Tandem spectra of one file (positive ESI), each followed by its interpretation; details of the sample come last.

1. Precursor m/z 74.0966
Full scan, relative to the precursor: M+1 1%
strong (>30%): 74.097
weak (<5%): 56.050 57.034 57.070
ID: Best ion formula, uncertain: C4H12N+. Observed at 630 s. CE 40.

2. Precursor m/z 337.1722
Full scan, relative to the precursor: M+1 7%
strong (>30%): 173.140 [C7H17N4O+ (loss of C5H8O6)] 114.092 [C6H12NO+] 70.065 [C4H8N+] 337.172 [C12H25N4O7+ (precursor)] 217.130 [C8H17N4O3+ (loss of C4H8O4)] 114.103 [C5H12N3+] 256.928 176.962 238.918
medium (5-30%): 72.081 [C4H10N+] 112.087 [C5H10N3+] 60.056 97.076 [C5H9N2+] 320.234
ID: Best ion formula, uncertain: C12H25N4O7+. Estimated probability 0.64. Observed at 631 s. CE 40.

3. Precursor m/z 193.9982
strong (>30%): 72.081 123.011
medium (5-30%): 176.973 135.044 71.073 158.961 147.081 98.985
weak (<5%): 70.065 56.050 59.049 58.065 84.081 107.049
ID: Ion CH10NO6P2+, likely [M+NH4]+ of CH6O6P2; structure open. The spectrum may be mixed. Observed at 631 s. CE 40.

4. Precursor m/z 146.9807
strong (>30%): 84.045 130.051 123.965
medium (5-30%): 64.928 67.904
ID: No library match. No confident formula. The spectrum may be mixed. Observed at 631 s. CE 40.

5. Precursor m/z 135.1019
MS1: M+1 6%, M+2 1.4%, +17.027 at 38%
strong (>30%): 73.065 [C4H9O+ (loss of C2H6O2)] 73.983 124.953 59.049 [C3H7O+ (loss of C3H8O2)]
medium (5-30%): 74.032
ID: Ion C6H15O3+, likely [M+H]+ of C6H14O3; structure open. Likely class: Organooxygen compounds. Estimated probability 0.71. Observed at 632 s. CE 40.
Possible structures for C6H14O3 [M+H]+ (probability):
Diglyme, COCCOCCOC, p=30%
1,2,6-Hexanetriol, OCCCCC(O)CO, p=18%
COCOCOC(C)C (in silico), p=4%
not listed, p=48%

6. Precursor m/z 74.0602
strong (>30%): 74.060 [C3H8NO+ (precursor)]
medium (5-30%): 56.050 [C3H6N+ (loss of H2O)]
weak (<5%): 57.034 [C3H5O+ (loss of NH3)] 57.070
ID: Ion C3H8NO+, likely [M+H]+ of C3H7NO; structure open. Estimated probability 0.92. The spectrum may be mixed. Observed at 632 s. CE 40.
Possible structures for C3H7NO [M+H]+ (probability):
Aminoacetone, CC(=O)CN, p=18%
not listed, p=82%

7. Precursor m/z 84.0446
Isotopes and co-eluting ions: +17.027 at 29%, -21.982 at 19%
strong (>30%): 84.045 [C4H6NO+ (precursor)] 56.050 [C3H6N+ (loss of CO)]
medium (5-30%): 55.340
weak (<5%): 64.375 51.510
ID: Ion C4H6NO+, likely [M+H]+ of C4H5NO; structure open. A better scan would help confirm this. Estimated probability 0.73. Observed at 633 s. CE 40.

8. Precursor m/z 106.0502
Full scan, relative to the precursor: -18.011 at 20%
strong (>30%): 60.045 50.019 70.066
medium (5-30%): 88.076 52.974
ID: Ion C3H8NO3+, likely [M+H]+ of C3H7NO3; structure open. Observed at 633 s. CE 40.

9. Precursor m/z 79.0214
strong (>30%): 79.021 [C2H7OS+ (precursor)] 63.998
medium (5-30%): 61.011 [C2H5S+ (loss of H2O)] 62.019
weak (<5%): 62.990
ID: [M+H]+ of C2H6OS; probably Dimethyl sulfoxide, C[S+](C)[O-] or a near isomer. Estimated probability 0.87. Observed at 633 s. CE 40.
Possible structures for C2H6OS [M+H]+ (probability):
Dimethyl sulfoxide, C[S+](C)[O-], p=45%
not listed, p=55%

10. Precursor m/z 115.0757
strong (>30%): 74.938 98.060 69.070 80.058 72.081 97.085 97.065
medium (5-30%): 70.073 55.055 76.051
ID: Ion C6H11O2+, likely [M+H]+ of C6H10O2; structure open. The spectrum may be mixed. Observed at 633 s. CE 40.

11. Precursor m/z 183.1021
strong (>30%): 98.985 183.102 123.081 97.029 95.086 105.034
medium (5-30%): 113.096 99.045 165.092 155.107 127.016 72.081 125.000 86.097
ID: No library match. No confident formula. Neutral losses: C2H4O2 to 123.081. By mass alone: 165.092 C10H13O2+, 155.107 C9H15O2+, 123.081 C8H11O+, 113.096 C7H13O+, 99.045 C5H7O2+, 97.029 C5H5O2+, 95.086 C7H11+, 72.081 C4H10N+. The spectrum may be mixed. Observed at 634 s. CE 40.

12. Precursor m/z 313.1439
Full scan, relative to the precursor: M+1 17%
strong (>30%): 91.055 [C7H7+] 149.024 [C8H5O3+ (loss of C11H16O)]
medium (5-30%): 193.134
weak (<5%): 105.045 165.139
ID: [M+H]+ of C19H20O4; probably Benzyl butyl phthalate, CCCCOC(=O)c1ccccc1C(=O)OCc1ccccc1 or a near isomer. Likely class: Benzene and substituted derivatives. Estimated probability 0.86. Observed at 634 s. CE 40.
Possible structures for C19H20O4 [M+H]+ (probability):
Benzyl butyl phthalate, CCCCOC(=O)c1ccccc1C(=O)OCc1ccccc1, p=86%
not listed, p=14%

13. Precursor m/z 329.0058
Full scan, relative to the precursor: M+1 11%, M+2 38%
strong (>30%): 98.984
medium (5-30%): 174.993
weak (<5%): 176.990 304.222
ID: Best ion formula, uncertain: C9H19Cl3O4P+. Likely class: Organic phosphoric acids and derivatives. The selected precursor is its M+2 isotope peak. Estimated probability 0.86. Observed at 634 s. CE 40.

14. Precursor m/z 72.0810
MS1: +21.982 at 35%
strong (>30%): 72.081 [C4H10N+ (precursor)]
medium (5-30%): 55.055 [C4H7+ (loss of NH3)]
weak (<5%): 57.058 70.066
ID: The ion is C4H10N+. Estimated probability 1.00. Observed at 635 s. CE 40.

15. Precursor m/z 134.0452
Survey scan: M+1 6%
strong (>30%): 74.024 [C2H4NO2+ (loss of C2H4O2)] 88.040 [C3H6NO2+ (loss of CH2O2)] 60.558 92.755
ID: [M+H]+ of C4H7NO4; probably Aspartic acid, NC(CC(=O)O)C(=O)O or a near isomer. Likely class: Carboxylic acids and derivatives. Estimated probability 0.81. Observed at 635 s. CE 40.
Possible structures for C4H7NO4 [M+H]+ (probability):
Aspartic acid, NC(CC(=O)O)C(=O)O, p=46%
not listed, p=54%

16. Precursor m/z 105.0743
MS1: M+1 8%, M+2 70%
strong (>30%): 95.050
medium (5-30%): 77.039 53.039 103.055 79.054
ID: Best ion formula, uncertain: C4H10NO2+. The selected precursor is its M+1 isotope peak. Observed at 636 s. CE 40.

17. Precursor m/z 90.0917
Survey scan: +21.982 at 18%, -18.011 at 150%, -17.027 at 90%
strong (>30%): 72.081 [C4H10N+ (loss of H2O)] 90.091 [C4H12NO+ (precursor)]
medium (5-30%): 70.066 59.647
weak (<5%): 76.489
ID: The ion is C4H12NO+. Likely class: Organonitrogen compounds. May be an in-source fragment. Estimated probability 1.00. Observed at 637 s. CE 40.

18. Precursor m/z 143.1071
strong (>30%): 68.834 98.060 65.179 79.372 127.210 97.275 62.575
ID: The ion is C8H15O2+. A better scan would help confirm this. Some main peaks are unassigned, so the spectrum may be mixed. The spectrum may be mixed. Observed at 638 s. CE 40.

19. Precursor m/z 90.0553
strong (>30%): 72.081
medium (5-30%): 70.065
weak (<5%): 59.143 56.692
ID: The ion is C3H8NO2+. Some main peaks are unassigned, so the spectrum may be mixed. The spectrum may be mixed. Observed at 638 s. CE 40.

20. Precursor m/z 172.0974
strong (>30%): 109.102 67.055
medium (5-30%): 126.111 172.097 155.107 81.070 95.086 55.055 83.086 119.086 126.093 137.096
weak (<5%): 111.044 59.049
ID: The ion is C8H14NO3+. The spectrum may be mixed. Observed at 638 s. CE 40.

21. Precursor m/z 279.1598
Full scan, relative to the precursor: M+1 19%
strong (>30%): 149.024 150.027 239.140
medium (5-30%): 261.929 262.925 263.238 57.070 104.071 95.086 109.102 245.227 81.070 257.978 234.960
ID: Ion C16H23O4+, likely [M+H]+ of C16H22O4; structure open. Some main peaks are unassigned, so the spectrum may be mixed. Observed at 638 s. CE 40.

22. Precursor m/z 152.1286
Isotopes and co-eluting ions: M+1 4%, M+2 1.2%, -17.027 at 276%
strong (>30%): 73.065 [C4H9O+ (loss of C2H9NO2)] 59.049 [C3H7O+ (loss of C3H11NO2)] 89.060 [C4H9O2+ (loss of C2H9NO)] 135.102 [C6H15O3+ (loss of NH3)]
medium (5-30%): 117.092 [C6H13O2+ (loss of H2O + NH3)] 124.087
weak (<5%): 90.064 124.040 79.054 57.076 124.077 94.073 64.924
ID: Tentatively 2-(2-Ethoxyethoxy)ethanol, CCOCCOCCO or a related isomer (C6H14O3, [M+NH4]+). Likely class: Organooxygen compounds. Estimated probability 0.52. Observed at 638 s. CE 40.
Possible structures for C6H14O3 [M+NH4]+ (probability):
2-(2-Ethoxyethoxy)ethanol, CCOCCOCCO, p=47%
not listed, p=53%

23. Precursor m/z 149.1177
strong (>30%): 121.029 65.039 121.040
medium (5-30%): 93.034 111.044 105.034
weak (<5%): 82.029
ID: Best ion formula, uncertain: C7H17O3+. The spectrum may be mixed. Observed at 640 s. CE 40.

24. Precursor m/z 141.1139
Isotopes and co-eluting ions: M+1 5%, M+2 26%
strong (>30%): 141.114 [C6H13N4+ (precursor)] 112.087 [C5H10N3+ (loss of CH3N)] 98.072 [C4H8N3+ (loss of C2H5N)] 85.076 [C4H9N2+ (loss of C2H4N2)]
medium (5-30%): 106.905 67.066 69.985 87.936
ID: [M+H]+ of C6H12N4; probably Methenamine, C1N2CN3CN1CN(C2)C3 or a near isomer. Estimated probability 0.79. Observed at 640 s. CE 40.
Possible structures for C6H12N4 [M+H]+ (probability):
Methenamine, C1N2CN3CN1CN(C2)C3, p=15%
not listed, p=85%

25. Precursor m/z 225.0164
strong (>30%): 127.039 [C6H7O3+ (loss of H3PO4)]
medium (5-30%): 69.034 [C4H5O+ (loss of C2H5O6P)] 109.029 [C6H5O2+ (loss of H5O5P)] 93.070 94.074 166.059 98.984 [H4O4P+ (loss of C6H6O3)] 81.034 [C5H5O+ (loss of CH5O6P)] 99.044 [C5H7O2+ (loss of CH3O5P)] 80.058 122.069 165.055 197.097 179.119
ID: The ion is C6H10O7P+. A better scan would help confirm this. Estimated probability 0.98. The spectrum may be mixed. Observed at 640 s. CE 40.

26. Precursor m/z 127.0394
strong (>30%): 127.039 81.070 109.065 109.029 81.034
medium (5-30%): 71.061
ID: The ion is C6H7O3+. The spectrum may be mixed. Observed at 641 s. CE 40.

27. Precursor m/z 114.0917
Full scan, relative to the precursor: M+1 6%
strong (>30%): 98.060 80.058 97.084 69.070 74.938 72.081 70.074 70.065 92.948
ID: Ion C6H12NO+, likely [M+H]+ of C6H11NO; structure open. Some main peaks are unassigned, so the spectrum may be mixed. Observed at 643 s. CE 40.

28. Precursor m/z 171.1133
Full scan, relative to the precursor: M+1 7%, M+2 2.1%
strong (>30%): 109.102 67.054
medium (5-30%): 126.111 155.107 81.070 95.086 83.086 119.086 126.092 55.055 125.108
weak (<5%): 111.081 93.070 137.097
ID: The ion is C8H15N2O2+. Observed at 643 s. CE 40.

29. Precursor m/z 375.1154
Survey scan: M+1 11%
strong (>30%): 128.046 [C4H6N3O2+] 110.035 [C4H4N3O+] 243.073 [C8H11N4O5+ (piece *n1cnc(C(=O)NC(CC(=O)O)C(=O)O)c1N)]
medium (5-30%): 198.954
weak (<5%): 191.994 197.067 204.882 133.970
ID: Likely Nc1c(C(=O)NC(CC(=O)O)C(=O)O)ncn1C1OC(CO)C(O)C1O (C13H18N4O9, [M+H]+). Likely class: Purine nucleosides. Estimated probability 0.73. Observed at 643 s. CE 40.
Possible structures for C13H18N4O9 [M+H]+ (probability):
Nc1c(C(=O)NC(CC(=O)O)C(=O)O)ncn1C1OC(CO)C(O)C1O, p=73%
not listed, p=27%

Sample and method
Acquired on: Thermo Q Exactive HF-X Orbitrap
Method: positive ion data-dependent MS/MS
Run type: pooled QC
Run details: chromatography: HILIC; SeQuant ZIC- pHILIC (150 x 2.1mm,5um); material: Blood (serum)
Dataset: Aromatic Microbial Metabolite Hippuric Acid Potentiates Pro-Inflammatory Responses in Macrophages through TLR-MyD88 Signaling and Lipid Remodeling - Non-targeted metabolomics of C57BL/6 mice infected with Escherichia coli
